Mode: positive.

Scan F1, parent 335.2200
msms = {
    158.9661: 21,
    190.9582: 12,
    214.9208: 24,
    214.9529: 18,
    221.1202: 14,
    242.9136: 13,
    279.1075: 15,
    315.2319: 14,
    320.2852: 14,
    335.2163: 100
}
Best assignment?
Ion formula probably C18H32NaO4+. Another ion of the same compound would help confirm this. Some main peaks are unassigned, so the spectrum may be mixed. Elutes at 5.5 min.

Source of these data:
Species named by the depositors: Homo sapiens
MS platform: maXis
Study design: Personal beauty products brought in by volunteers were analysed by LC-MS/MS to catalogue ingredients that later appear on skin. The products were sampled before the study (T0) and when volunteers returned to their normal routine (weeks 7-9). Each run is one product from one volunteer.
Preparation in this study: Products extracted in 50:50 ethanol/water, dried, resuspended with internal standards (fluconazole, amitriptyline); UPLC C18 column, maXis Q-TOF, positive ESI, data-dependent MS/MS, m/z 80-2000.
This injection: method: UPLC-Q-TOF maXis positive mode; material: personal beauty product
Dataset: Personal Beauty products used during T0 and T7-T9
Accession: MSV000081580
